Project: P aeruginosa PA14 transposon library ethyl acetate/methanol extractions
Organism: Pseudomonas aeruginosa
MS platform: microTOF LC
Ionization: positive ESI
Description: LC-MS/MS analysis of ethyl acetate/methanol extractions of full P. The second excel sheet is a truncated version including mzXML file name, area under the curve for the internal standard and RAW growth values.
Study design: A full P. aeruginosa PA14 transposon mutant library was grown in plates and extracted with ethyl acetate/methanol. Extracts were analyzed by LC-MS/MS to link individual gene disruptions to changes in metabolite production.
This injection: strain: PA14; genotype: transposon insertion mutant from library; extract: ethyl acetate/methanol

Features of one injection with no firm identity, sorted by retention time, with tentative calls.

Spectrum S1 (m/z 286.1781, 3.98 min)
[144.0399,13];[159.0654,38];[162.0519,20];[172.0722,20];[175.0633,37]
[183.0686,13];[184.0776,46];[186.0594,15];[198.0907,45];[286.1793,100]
Best ion formula, uncertain: C18H24NO2+. A better scan would help confirm this.

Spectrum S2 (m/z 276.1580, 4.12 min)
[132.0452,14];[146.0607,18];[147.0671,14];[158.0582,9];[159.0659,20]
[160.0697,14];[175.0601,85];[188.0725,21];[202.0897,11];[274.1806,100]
C16H22NO3+; most likely C16H21NO3 as [M+H]+. No structure assigned. Some main peaks are unassigned, so the spectrum may be mixed.

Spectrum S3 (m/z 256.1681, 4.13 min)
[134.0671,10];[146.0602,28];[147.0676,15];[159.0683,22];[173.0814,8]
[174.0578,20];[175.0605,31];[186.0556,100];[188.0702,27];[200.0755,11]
Best ion formula, uncertain: C17H22NO+. Some main peaks are unassigned, so the spectrum may be mixed.

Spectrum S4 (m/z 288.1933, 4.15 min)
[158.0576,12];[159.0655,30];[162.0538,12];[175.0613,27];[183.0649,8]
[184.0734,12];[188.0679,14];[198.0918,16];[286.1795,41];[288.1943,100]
The ion is C18H26NO2+.

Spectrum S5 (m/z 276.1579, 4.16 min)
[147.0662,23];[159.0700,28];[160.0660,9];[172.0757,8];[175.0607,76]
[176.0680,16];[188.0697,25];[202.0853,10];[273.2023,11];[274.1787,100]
The ion is C16H22NO3+.

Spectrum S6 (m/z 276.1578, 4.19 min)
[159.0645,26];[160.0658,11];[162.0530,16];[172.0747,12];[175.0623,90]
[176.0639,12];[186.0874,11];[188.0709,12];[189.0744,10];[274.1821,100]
Main product ions: 188.0709 C11H10NO2+, 172.0747 C11H10NO+. The ion is C16H22NO3+. Some main peaks are unassigned, so the spectrum may be mixed.

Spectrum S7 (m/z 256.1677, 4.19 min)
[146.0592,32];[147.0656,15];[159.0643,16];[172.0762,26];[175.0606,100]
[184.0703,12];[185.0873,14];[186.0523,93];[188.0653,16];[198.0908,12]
The ion is C17H22NO+. Some main peaks are unassigned, so the spectrum may be mixed.

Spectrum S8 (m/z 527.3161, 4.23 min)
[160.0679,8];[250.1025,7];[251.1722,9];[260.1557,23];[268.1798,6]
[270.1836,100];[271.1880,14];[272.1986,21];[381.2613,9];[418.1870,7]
Tentatively Rha-C10-C10, CCCCCCCC(CC(=O)O)OC(=O)CC(CCCCCCC)OC1OC(C)C(O)C(O)C1O or a related isomer (C26H48O9, [M+Na]+). A better scan would help confirm this.
Chance of each structure for C26H48O9 [M+Na]+: 28% Rha-C10-C10, CCCCCCCC(CC(=O)O)OC(=O)CC(CCCCCCC)OC1OC(C)C(O)C(O)C1O; 72% not listed

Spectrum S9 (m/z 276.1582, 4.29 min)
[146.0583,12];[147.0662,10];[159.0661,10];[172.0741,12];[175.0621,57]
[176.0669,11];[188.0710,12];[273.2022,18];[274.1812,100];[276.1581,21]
Main product ions: 188.0710 C11H10NO2+, 172.0741 C11H10NO+, 146.0583 C9H8NO+. C16H22NO3+; most likely C16H21NO3 as [M+H]+. No structure assigned.

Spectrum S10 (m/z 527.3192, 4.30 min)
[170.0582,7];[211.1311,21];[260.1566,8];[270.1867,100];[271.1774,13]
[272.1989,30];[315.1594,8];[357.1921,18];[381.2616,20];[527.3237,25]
Precursor loses C6H10O4 to 381.2616. Best ion formula, uncertain: C26H48NaO9+. A better scan would help confirm this.

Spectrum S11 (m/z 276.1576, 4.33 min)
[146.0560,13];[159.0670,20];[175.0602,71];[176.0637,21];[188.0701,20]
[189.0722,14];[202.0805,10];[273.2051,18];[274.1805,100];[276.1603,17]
C16H22NO3+; most likely C16H21NO3 as [M+H]+. No structure assigned. Some main peaks are unassigned, so the spectrum may be mixed.

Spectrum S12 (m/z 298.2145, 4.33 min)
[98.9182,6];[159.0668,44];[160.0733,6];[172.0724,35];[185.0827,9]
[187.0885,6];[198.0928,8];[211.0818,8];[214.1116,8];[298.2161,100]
C20H28NO+; most likely C20H27NO as [M+H]+. No structure assigned.

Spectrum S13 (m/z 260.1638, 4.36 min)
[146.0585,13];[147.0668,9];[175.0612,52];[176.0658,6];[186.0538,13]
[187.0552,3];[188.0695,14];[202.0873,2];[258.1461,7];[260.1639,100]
Main product ions: 202.0873 C12H12NO2+, 188.0695 C11H10NO2+, 146.0585 C9H8NO+. C16H22NO2+; most likely C16H21NO2 as [M+H]+. No structure assigned.
Chance of each structure for C16H21NO2 [M+H]+: 25% 2-heptyl-3-hydroxy-4(1H)-Quinolone, CCCCCCCc1nc2ccccc2c(O)c1O; 75% not listed

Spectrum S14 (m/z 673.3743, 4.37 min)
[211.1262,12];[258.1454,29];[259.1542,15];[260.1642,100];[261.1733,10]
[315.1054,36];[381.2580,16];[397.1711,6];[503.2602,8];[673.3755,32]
Best ion formula, uncertain: C32H58NaO13+. A better scan would help confirm this.
Chance of each structure for C32H58O13 [M+Na]+: 41% Rha-Rha-C10-C10, CCCCCCCC(CC(=O)O)OC(=O)CC(CCCCCCC)OC1OC(C)C(O)C(O)C1OC1OC(C)C(O)C(O)C1O; 3% CCCCCCCC(CC(=O)O)OC(=O)CC(CCCCCCC)OC1OC(C)C(O)C(OC2OC(C)C(O)C(O)C2O)C1O; 3% CCCCCCCC(CC(=O)O)OC(=O)CC(CCCCCCC)OC1(OC2OC(C)C(O)C(O)C2O)COC(C)C(O)C1O; 3% CCCCCC(C)C(CC(=O)O)OC(=O)CC(OC1OC(C)C(O)C(O)C1OC1OC(C)C(O)C(O)C1O)C(C)CCCCC; 50% not listed

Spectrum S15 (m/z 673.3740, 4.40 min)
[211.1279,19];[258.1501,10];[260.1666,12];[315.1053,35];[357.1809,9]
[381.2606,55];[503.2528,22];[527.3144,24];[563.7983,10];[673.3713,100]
Precursor loses C6H10O4 to 527.3144. Best ion formula, uncertain: C32H58NaO13+. A better scan would help confirm this.
Chance of each structure for C32H58O13 [M+Na]+: 41% Rha-Rha-C10-C10, CCCCCCCC(CC(=O)O)OC(=O)CC(CCCCCCC)OC1OC(C)C(O)C(O)C1OC1OC(C)C(O)C(O)C1O; 3% CCCCCCCC(CC(=O)O)OC(=O)CC(CCCCCCC)OC1OC(C)C(O)C(OC2OC(C)C(O)C(O)C2O)C1O; 3% CCCCCCCC(CC(=O)O)OC(=O)CC(CCCCCCC)OC1(OC2OC(C)C(O)C(O)C2O)COC(C)C(O)C1O; 3% CCCCCC(C)C(CC(=O)O)OC(=O)CC(OC1OC(C)C(O)C(O)C1OC1OC(C)C(O)C(O)C1O)C(C)CCCCC; 50% not listed
